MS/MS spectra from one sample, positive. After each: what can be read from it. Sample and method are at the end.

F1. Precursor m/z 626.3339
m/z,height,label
476.283,0.07,
447.346,0.03,
371.257,0.04,
353.248,0.08,
335.236,0.04,
325.252,0.03,
269.190,0.03,
253.194,0.03,
239.077,0.06,
238.074,0.71,C8H16NO5S+
220.064,0.08,C8H14NO4S+
159.117,0.05,C12H15+
131.070,0.03,
126.022,1.00,C2H8NO3S+
113.060,0.08,C6H9O2+
95.049,0.05,C6H7O+
85.065,0.06,C5H9O+
67.055,0.11,C5H7+
Best ion formula, uncertain: C30H53NNaO9S+. Another ion of the same compound would help confirm this. Estimated probability 0.52. RT = 235 s

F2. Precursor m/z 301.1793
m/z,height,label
301.184,0.22,
255.214,0.43,
255.178,0.48,
193.123,0.24,C12H17O2+ loss of C7H8O
180.102,1.00,
173.132,0.23,C13H17+ loss of C6H8O3
159.117,0.15,C12H15+ loss of C7H10O3
147.117,0.34,C11H15+ loss of C8H10O3
137.060,0.23,C8H9O2+ loss of C11H16O
133.101,0.32,C10H13+ loss of C9H12O3
132.067,0.36,
131.086,0.37,C10H11+ loss of C9H14O3
124.076,0.25,
123.117,0.15,C9H15+ loss of C10H10O3
117.070,0.17,C9H9+ loss of C10H16O3
109.101,0.51,C8H13+ loss of C11H12O3
95.085,0.21,C7H11+
81.070,0.16,C6H9+
Best ion formula, uncertain: C19H25O3+. Another ion of the same compound would help confirm this. Estimated probability 0.71. RT = 236 s

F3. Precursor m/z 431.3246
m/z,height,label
414.309,0.38,
413.305,1.00,
355.263,0.17,C24H35O2+ loss of C2H8N2O
227.179,0.13,C17H23+
213.164,0.18,C16H21+
199.148,0.16,C15H19+
161.132,0.15,C12H17+
159.117,0.25,C12H15+
147.117,0.18,C11H15+
145.101,0.22,C11H13+
135.117,0.13,C10H15+
133.101,0.16,C10H13+
121.101,0.15,C9H13+
119.086,0.24,C9H11+
109.101,0.16,C8H13+
107.086,0.22,C8H11+
95.086,0.26,C7H11+
81.070,0.19,C6H9+
Best ion formula, uncertain: C26H43N2O3+. Another ion of the same compound would help confirm this. Estimated probability 0.64. RT = 236 s

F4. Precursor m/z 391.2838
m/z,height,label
373.274,0.21,C24H37O3+ loss of H2O
356.266,0.31,
355.263,1.00,C24H35O2+ loss of 2 H2O
337.252,0.17,C24H33O+ loss of 3 H2O
213.164,0.11,C16H21+ loss of C8H18O4
199.148,0.11,C15H19+ loss of C9H20O4
173.133,0.13,C13H17+
161.132,0.20,C12H17+
159.117,0.37,C12H15+
147.117,0.17,C11H15+
145.101,0.12,C11H13+
135.117,0.12,C10H15+
133.101,0.12,C10H13+
121.101,0.10,C9H13+
109.101,0.10,C8H13+
107.085,0.10,C8H11+
95.085,0.11,C7H11+
81.070,0.16,C6H9+
[M+H-H2O]+ of C24H40O5; probably cholic acid, CC(CCC(=O)O)C1CCC2C3C(O)CC4CC(O)CCC4(C)C3CC(O)C12C or a near isomer. Estimated probability 0.74. RT = 236 s.
Candidates, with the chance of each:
cholic acid, CC(CCC(=O)O)C1CCC2C3C(O)CC4CC(O)CCC4(C)C3CC(O)C12C as [M+H-H2O]+ (35%)
CC(CCC(=O)O)C1CCC2C3CCC4CC(O)CCC4(C)C34OC4CC12C as [M+H]+ (4%)
3beta-Hydroxy-11-oxo-5beta-cholan-24-oic Acid, CC(CCC(=O)O)C1CCC2C3CCC4CC(O)CCC4(C)C3C(=O)CC12C as [M+H]+ (4%)
CC(CCC(=O)O)C1CCC2C3C(O)CC4CC(O)CCC4(C)C3C(O)CC12C as [M+H-H2O]+ (4%)
3alpha,12alpha,15alpha-Trihydroxy-5beta-cholan-24-oic Acid, CC(CCC(=O)O)C1CC(O)C2C3CCC4CC(O)CCC4(C)C3CC(O)C12C as [M+H-H2O]+ (4%)
not listed (49%)

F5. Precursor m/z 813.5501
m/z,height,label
405.263,0.14,C24H37O5+
388.256,0.17,
387.253,0.66,C24H35O4+
374.277,0.09,
373.273,0.37,C24H37O3+
371.257,0.11,C24H35O3+
370.245,0.26,
369.242,1.00,C24H33O3+
356.266,0.21,
355.263,0.86,C24H35O2+
353.247,0.13,C24H33O2+
351.231,0.32,C24H31O2+
341.247,0.22,C23H33O2+
337.252,0.12,C24H33O+
323.236,0.19,C23H31O+
161.132,0.13,C12H17+
159.117,0.22,C12H15+
147.117,0.11,C11H15+
Best ion formula, uncertain: C48H77O10+. Estimated probability 0.79. RT = 237 s

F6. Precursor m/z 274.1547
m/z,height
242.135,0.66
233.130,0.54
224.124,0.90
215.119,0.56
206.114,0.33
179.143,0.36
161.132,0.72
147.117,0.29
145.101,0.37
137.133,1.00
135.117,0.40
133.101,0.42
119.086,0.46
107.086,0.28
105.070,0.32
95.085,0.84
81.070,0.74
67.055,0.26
By mass alone: 161.132 C12H17+, 147.117 C11H15+, 145.101 C11H13+, 137.133 C10H17+, 135.117 C10H15+, 133.101 C10H13+, 119.086 C9H11+, 107.086 C8H11+, 105.070 C8H9+, 95.085 C7H11+, 81.070 C6H9+, 67.055 C5H7+. Formula: undetermined. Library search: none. RT = 239 s

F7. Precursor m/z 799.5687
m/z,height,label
374.277,0.11,
373.273,0.42,C24H37O3+
356.266,0.27,
355.263,1.00,C24H35O2+
337.252,0.14,C24H33O+
319.241,0.06,C24H31+
213.164,0.06,C16H21+
207.138,0.05,C13H19O2+
199.148,0.06,C15H19+
173.133,0.07,C13H17+
161.132,0.10,C12H17+
159.117,0.18,C12H15+
147.117,0.08,C11H15+
145.101,0.06,C11H13+
135.117,0.05,C10H15+
133.101,0.05,C10H13+
95.085,0.05,C7H11+
81.070,0.06,C6H9+
Best ion formula, uncertain: C48H79O9+. Another ion of the same compound would help confirm this. Estimated probability 0.63. RT = 239 s

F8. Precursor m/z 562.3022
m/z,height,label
483.351,0.17,
482.348,0.49,C27H48NO6+ loss of SO3
438.322,0.13,
431.314,0.16,
430.303,0.36,
429.300,1.00,C24H45O4S+ loss of C3H3NO5
428.298,0.25,C23H42NO6+ loss of C4H6O3S
413.305,0.17,
411.289,0.15,C24H43O3S+ loss of C3H5NO6
383.294,0.09,C26H39O2+ loss of CH9NO7S
337.251,0.10,C24H33O+
135.117,0.09,C10H15+
126.022,0.24,
121.101,0.14,C9H13+
92.053,0.09,
85.028,0.22,C4H5O2+
75.026,0.33,C3H7S+
60.081,0.09,
Best ion formula, uncertain: C27H48NO9S+. This scan alone may not settle the call. Estimated probability 0.80. RT = 241 s

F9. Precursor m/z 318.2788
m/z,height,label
318.278,1.00,C21H36NO+ (precursor)
301.220,0.10,
300.201,0.10,
299.197,0.09,
273.225,0.09,
254.198,0.10,
226.216,0.25,C14H28NO+ loss of C7H8
159.117,0.10,C12H15+ loss of C9H21NO
133.101,0.12,C10H13+ loss of C11H23NO
131.086,0.14,C10H11+ loss of C11H25NO
123.117,0.10,C9H15+ loss of C12H21NO
121.101,0.10,C9H13+ loss of C12H23NO
109.101,0.14,C8H13+
107.087,0.11,C8H11+
95.086,0.12,C7H11+
91.054,0.51,C7H7+
81.070,0.10,C6H9+
58.066,0.14,C3H8N+
Ion C21H36NO+, likely [M]+ of C21H36NO; structure open. Estimated probability 0.82. RT = 241 s.
Candidates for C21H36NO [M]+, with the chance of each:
CC(=O)CCCCCCCCCC[N+](C)(C)Cc1ccccc1 (in silico) (14%)
not listed (86%)

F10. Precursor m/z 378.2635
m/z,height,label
360.254,0.06,C22H34NO3+ loss of H2O
316.198,0.23,
315.195,0.76,C20H27O3+ loss of C2H9NO
298.187,0.27,
297.184,1.00,C20H25O2+ loss of C2H11NO2
270.193,0.08,
269.189,0.31,C19H25O+ loss of C3H11NO3
252.182,0.04,
251.179,0.20,C19H23+ loss of C3H13NO4
211.148,0.09,
195.117,0.06,C15H15+ loss of C7H21NO4
157.101,0.05,C12H13+
145.101,0.04,C11H13+
139.050,0.03,
126.022,0.08,
109.101,0.04,
95.085,0.05,C7H11+
81.070,0.04,C6H9+
Ion C22H36NO4+, likely [M+NH4]+ of C22H32O4; structure open. Estimated probability 0.88. RT = 241 s

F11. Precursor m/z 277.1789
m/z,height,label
277.179,1.00,C17H25O3+ (precursor)
233.132,0.09,
232.178,0.14,
231.174,0.64,C16H23O+ loss of CH2O2
213.164,0.24,C16H21+ loss of CH2O2 + H2O
173.132,0.11,C13H17+ loss of C4H8O3
167.107,0.07,C10H15O2+ loss of C7H10O
165.091,0.34,C10H13O2+ loss of C7H12O
149.096,0.08,C10H13O+ loss of C7H12O2
139.112,0.13,C9H15O+ loss of C8H10O2
123.080,0.52,C8H11O+ loss of C9H14O2
121.101,0.34,C9H13+ loss of C8H12O3
109.065,0.28,C7H9O+ loss of C10H16O2
105.070,0.09,C8H9+ loss of C9H16O3
97.065,0.10,C6H9O+ loss of C11H16O2
95.085,0.11,C7H11+ loss of C10H14O3
91.054,0.09,C7H7+ loss of C10H18O3
81.070,0.11,C6H9+ loss of C11H16O3
[M+H]+ of C17H24O3; best candidate, uncertain: 13-Keto-8(14)-Podocarpen-18-oic acid, CC1(C(=O)O)CCCC2(C)C3CCC(=O)C=C3CCC12. Estimated probability 0.61. RT = 243 s.
Candidates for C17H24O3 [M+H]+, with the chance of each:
13-Keto-8(14)-Podocarpen-18-oic acid, CC1(C(=O)O)CCCC2(C)C3CCC(=O)C=C3CCC12 (61%)
not listed (39%)

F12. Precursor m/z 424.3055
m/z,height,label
390.272,0.09,
389.268,0.32,C24H37O4+ loss of H2O + NH3
373.273,0.11,
372.261,0.20,
371.258,0.64,C24H35O3+ loss of 2 H2O + NH3
355.262,0.22,
354.251,0.30,
353.247,1.00,C24H33O2+ loss of H9NO3
336.240,0.13,
335.236,0.41,C24H31O+ loss of H11NO4
317.226,0.16,
271.169,0.24,
253.158,0.14,
245.153,0.16,
235.148,0.13,
227.143,0.10,C16H19O+ loss of C8H23NO4
213.164,0.09,C16H21+
159.117,0.10,C12H15+
[M+NH4]+ of C24H38O5; probably 7-Ketodeoxycholic acid, CC(CCC(=O)O)C1CCC2C3C(=O)CC4CC(O)CCC4(C)C3CC(O)C12C or a near isomer. Estimated probability 0.82. RT = 243 s.
Candidates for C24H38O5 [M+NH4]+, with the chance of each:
7-Ketodeoxycholic acid, CC(CCC(=O)O)C1CCC2C3C(=O)CC4CC(O)CCC4(C)C3CC(O)C12C (45%)
not listed (55%)

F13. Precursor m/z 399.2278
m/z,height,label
399.228,0.13,C23H31N2O4+ (precursor)
381.317,0.10,
293.185,0.31,C16H25N2O3+ loss of C7H6O
275.179,0.18,C21H23+ loss of C2H8N2O4
275.150,0.10,
274.143,0.54,C16H20NO3+ loss of C7H11NO
214.123,0.14,C14H16NO+ loss of C9H15NO3
169.105,0.11,
168.102,1.00,C9H14NO2+
159.117,0.08,C12H15+
150.091,0.16,C9H12NO+
126.091,0.07,C7H12NO+
109.101,0.09,C8H13+
108.081,0.16,C7H10N+
107.086,0.08,C8H11+
107.049,0.24,C7H7O+
95.085,0.09,C7H11+
81.070,0.13,C6H9+
Ion C23H31N2O4+, likely [M+H]+ of C23H30N2O4; structure open. Estimated probability 0.80. RT = 243 s

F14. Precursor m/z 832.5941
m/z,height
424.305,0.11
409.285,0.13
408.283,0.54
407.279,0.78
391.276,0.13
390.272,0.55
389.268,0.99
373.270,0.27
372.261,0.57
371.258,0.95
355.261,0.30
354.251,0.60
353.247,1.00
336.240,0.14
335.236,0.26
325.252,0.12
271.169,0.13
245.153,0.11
Formula: undetermined. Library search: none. RT = 244 s

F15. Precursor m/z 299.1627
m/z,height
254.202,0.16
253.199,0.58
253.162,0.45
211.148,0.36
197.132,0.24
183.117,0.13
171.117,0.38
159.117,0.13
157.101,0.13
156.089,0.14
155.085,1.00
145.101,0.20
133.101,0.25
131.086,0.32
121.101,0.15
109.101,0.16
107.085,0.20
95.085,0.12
By mass alone: 159.117 C12H15+, 157.101 C12H13+, 155.085 C12H11+, 145.101 C11H13+, 133.101 C10H13+, 131.086 C10H11+, 121.101 C9H13+, 109.101 C8H13+, 107.085 C8H11+, 95.085 C7H11+. Formula: undetermined. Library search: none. RT = 245 s

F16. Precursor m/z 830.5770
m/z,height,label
424.306,0.05,C24H42NO5+
408.282,0.22,
407.279,0.82,C24H39O5+
390.272,0.18,
389.268,0.72,C24H37O4+
372.261,0.26,
371.258,1.00,C24H35O3+
354.251,0.17,
353.247,0.66,C24H33O2+
335.236,0.14,C24H31O+
325.252,0.13,C23H33O+
307.241,0.06,C23H31+
271.169,0.05,C18H23O2+
245.153,0.06,C16H21O2+
243.137,0.05,C16H19O2+
231.174,0.07,C16H23O+
227.143,0.05,C16H19O+
213.164,0.08,C16H21+
[2M+NH4]+ of C24H38O5; probably 3-Dehydrocholic acid, CC(CCC(=O)O)C1CCC2C3C(O)CC4CC(=O)CCC4(C)C3CC(O)C12C or a near isomer. Another ion of the same compound would help confirm this. Estimated probability 0.77. RT = 245 s

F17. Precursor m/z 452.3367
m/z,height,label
452.338,0.33,C26H46NO5+ (precursor)
407.278,0.37,C24H39O5+ loss of C2H7N
389.269,0.77,C24H37O4+ loss of C2H9NO
372.262,0.35,
371.258,1.00,C24H35O3+ loss of C2H11NO2
354.257,0.31,
353.247,0.96,C24H33O2+ loss of C2H13NO3
159.117,0.38,C12H15+
133.101,0.38,C10H13+
126.023,0.39,
121.101,0.37,C9H13+
119.086,0.36,C9H11+
109.101,0.47,C8H13+
107.086,0.51,C8H11+
105.071,0.29,C8H9+
95.086,0.51,C7H11+
93.071,0.33,C7H9+
81.070,0.53,C6H9+
Best ion formula, uncertain: C26H46NO5+. Estimated probability 0.55. RT = 246 s

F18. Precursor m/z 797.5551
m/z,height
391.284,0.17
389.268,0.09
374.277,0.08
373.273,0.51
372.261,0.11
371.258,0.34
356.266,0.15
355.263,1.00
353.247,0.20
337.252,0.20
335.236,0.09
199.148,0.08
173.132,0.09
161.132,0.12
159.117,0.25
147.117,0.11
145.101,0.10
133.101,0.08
By mass alone: 159.117 C12H15+, 147.117 C11H15+, 145.101 C11H13+, 133.101 C10H13+. Formula: undetermined. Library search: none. RT = 247 s

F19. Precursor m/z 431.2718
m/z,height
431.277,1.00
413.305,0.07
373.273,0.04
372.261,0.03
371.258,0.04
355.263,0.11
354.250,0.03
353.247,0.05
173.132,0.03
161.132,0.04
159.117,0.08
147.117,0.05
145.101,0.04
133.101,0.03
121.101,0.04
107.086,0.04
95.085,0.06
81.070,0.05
By mass alone: 161.132 C12H17+, 159.117 C12H15+, 147.117 C11H15+, 145.101 C11H13+, 133.101 C10H13+, 121.101 C9H13+, 107.086 C8H11+, 95.085 C7H11+, 81.070 C6H9+. Formula: undetermined. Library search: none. RT = 247 s

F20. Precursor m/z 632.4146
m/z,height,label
632.413,0.87,C36H58NO8+ (precursor)
518.295,0.46,
500.283,0.34,
448.245,0.32,
447.242,0.84,
429.230,0.39,C25H33O6+
375.269,0.42,
373.274,0.33,C24H37O3+
356.267,0.29,
355.263,1.00,C24H35O2+
319.241,0.29,C24H31+
159.117,0.59,C12H15+
133.101,0.34,C10H13+
121.101,0.33,C9H13+
109.101,0.30,C8H13+
105.070,0.30,C8H9+
95.085,0.66,C7H11+
81.070,0.43,C6H9+
Best ion formula, uncertain: C36H58NO8+. Estimated probability 0.53. RT = 249 s.
Candidates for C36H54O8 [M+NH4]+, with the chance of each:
CC(=O)OCC1(C)C(OC(C)=O)CCC2(C)C1CCC1(C)C2CC=C2C3CC(C)(C)CCC3(C(=O)O)C(OC(C)=O)CC21C (10%)
CC(=O)OCC1(C)C(OC(C)=O)C(OC(C)=O)CC2(C)C1CCC1(C)C2CC=C2C3CC(C)(C)CCC3(C(=O)O)CCC21C (5%)
Asiatic acid triacetate, CC(=O)OCC1(C)C(OC(C)=O)C(OC(C)=O)CC2(C)C1CCC1(C)C2CC=C2C3C(C)C(C)CCC3(C(=O)O)CCC21C (4%)
not listed (81%)

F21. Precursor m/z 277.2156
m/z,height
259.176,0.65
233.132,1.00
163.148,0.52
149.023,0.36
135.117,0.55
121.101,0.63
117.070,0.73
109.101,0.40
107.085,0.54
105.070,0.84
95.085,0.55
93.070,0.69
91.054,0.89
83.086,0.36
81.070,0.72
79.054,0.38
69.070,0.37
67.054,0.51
By mass alone: 135.117 C10H15+, 121.101 C9H13+, 117.070 C9H9+, 109.101 C8H13+, 107.085 C8H11+, 105.070 C8H9+, 95.085 C7H11+, 93.070 C7H9+, 91.054 C7H7+, 83.086 C6H11+, 81.070 C6H9+, 79.054 C6H7+, 69.070 C5H9+, 67.054 C5H7+. Commonly read as 91.054 (benzyl or tropylium), though other structures fit. Formula: undetermined. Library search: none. RT = 252 s

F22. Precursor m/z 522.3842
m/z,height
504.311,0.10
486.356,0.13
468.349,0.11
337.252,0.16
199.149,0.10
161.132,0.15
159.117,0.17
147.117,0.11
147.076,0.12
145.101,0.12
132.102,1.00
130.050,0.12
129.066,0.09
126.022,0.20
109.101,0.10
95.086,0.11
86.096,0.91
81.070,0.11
By mass alone: 161.132 C12H17+, 159.117 C12H15+, 147.117 C11H15+, 145.101 C11H13+, 130.050 C5H8NO3+, 109.101 C8H13+, 95.086 C7H11+, 86.096 C5H12N+, 81.070 C6H9+. Commonly read as 86.096 (leucine or isoleucine immonium), though other structures fit. Formula: undetermined. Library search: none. RT = 253 s

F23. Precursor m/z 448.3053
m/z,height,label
448.304,0.39,C26H42NO5+ (precursor)
430.295,0.20,C26H40NO4+ loss of H2O
373.274,0.15,C24H37O3+ loss of C2H5NO2
356.267,0.15,
355.263,0.55,C24H35O2+ loss of C2H7NO3
337.252,0.27,C24H33O+ loss of C2H9NO4
310.260,0.33,
309.257,1.00,C23H33+ loss of C3H9NO5
199.148,0.15,C15H19+
152.057,0.77,C4H10NO5+
149.133,0.22,C11H17+
147.117,0.16,C11H15+
145.101,0.54,C11H13+
139.050,0.19,
133.065,0.27,C9H9O+
121.101,0.14,C9H13+
95.085,0.17,C7H11+
81.070,0.17,C6H9+
Ion C26H42NO5+, likely [M+H]+ of C26H41NO5; structure open. Estimated probability 0.79. RT = 254 s.
Candidates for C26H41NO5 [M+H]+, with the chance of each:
CC(CCC(=O)NCC(=O)O)C1CCC2C3CCC4CC(O)CCC4(C)C3CC(=O)C12C (in silico) (14%)
not listed (86%)

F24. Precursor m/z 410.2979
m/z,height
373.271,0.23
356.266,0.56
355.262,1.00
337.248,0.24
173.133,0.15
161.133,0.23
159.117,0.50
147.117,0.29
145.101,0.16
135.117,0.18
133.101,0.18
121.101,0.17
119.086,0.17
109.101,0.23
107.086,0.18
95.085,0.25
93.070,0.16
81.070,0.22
[M+H]+ of C24H40O5; probably Muricholic acid, CC(CCC(=O)O)C1CCC2C3C(O)C(O)C4CC(O)CCC4(C)C3CCC12C or a near isomer. What was isolated is the M+1 isotope of that ion. Estimated probability 0.86. RT = 256 s

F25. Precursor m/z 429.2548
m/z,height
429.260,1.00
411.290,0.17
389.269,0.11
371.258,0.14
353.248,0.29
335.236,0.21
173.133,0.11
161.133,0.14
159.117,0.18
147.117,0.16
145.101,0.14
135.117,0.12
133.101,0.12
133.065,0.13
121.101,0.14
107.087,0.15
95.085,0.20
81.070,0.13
By mass alone: 173.133 C13H17+, 161.133 C12H17+, 159.117 C12H15+, 147.117 C11H15+, 145.101 C11H13+, 135.117 C10H15+, 133.101 C10H13+, 121.101 C9H13+, 107.087 C8H11+, 95.085 C7H11+, 81.070 C6H9+. Formula: undetermined. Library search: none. RT = 256 s

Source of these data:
Sample origin: Mus musculus
Acquired on: Q-Exactive
Study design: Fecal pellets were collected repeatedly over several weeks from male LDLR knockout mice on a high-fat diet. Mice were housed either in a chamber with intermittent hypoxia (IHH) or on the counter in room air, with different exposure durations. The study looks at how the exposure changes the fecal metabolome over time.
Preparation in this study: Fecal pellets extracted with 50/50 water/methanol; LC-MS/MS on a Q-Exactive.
Run details: extract: 50/50 water/methanol; genotype: LDLR knockout; time: collection 13; treatment: room air control; material: feces; latitude and longitude as deposited: 32.84 N, 117.26 W; setting: On counter; dose: 8 weeks; cage: 3; medium: high-fat diet
Data set: Mouse Fecal Metabolites
